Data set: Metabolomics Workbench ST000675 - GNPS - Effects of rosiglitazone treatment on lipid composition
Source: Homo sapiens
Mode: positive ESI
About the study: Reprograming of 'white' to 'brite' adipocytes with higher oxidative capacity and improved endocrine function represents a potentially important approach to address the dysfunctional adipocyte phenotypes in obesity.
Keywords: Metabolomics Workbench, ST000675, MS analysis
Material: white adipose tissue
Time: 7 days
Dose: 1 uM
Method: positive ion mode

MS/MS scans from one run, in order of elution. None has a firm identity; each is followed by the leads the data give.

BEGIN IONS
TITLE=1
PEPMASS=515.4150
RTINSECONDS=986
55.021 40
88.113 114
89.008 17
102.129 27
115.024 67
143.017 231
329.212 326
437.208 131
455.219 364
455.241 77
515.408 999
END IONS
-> Fragments with one fitting formula: 102.129 C6H16N+, 88.113 C5H14N+. Formula: undetermined. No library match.

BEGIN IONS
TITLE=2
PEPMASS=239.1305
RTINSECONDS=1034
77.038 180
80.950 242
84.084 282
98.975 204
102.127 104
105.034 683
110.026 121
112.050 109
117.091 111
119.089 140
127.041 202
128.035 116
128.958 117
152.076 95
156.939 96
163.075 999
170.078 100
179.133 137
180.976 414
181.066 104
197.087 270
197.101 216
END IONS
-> Formula: undetermined. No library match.

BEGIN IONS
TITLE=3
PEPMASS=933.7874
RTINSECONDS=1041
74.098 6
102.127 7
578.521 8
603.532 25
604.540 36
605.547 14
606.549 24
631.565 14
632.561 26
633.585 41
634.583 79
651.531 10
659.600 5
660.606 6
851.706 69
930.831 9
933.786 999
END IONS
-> Tentative composition C61H105O6+.

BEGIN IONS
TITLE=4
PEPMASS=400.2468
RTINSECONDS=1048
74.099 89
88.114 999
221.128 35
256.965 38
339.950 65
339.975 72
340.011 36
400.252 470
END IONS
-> Fragments with one fitting formula: 88.114 C5H14N+. Tentative formulas, best first: C24H34NO4+ (score 0.26, explains 29%). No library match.

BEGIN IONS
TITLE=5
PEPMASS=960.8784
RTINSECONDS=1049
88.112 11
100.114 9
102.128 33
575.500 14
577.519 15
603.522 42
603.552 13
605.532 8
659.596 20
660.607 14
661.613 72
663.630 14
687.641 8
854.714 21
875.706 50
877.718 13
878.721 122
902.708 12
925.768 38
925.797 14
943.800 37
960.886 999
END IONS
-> Fragments with one fitting formula: 102.128 C6H16N+, 88.112 C5H14N+. Formula: undetermined. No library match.

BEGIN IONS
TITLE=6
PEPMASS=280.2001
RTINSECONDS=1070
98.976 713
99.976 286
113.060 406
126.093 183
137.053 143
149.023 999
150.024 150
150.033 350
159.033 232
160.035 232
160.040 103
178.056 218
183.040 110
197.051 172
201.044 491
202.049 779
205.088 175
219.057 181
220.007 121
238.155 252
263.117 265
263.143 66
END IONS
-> Neutral losses: C3H6 to 238.155. Fragments with one fitting formula: 126.093 C7H12NO+. Formula: undetermined. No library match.

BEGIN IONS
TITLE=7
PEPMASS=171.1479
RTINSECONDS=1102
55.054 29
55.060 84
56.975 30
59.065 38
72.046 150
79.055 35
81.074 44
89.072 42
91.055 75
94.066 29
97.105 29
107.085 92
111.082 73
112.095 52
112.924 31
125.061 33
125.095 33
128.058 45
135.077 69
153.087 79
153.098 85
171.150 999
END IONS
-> Tentative composition C9H19N2O+. The call may need more than this one scan.
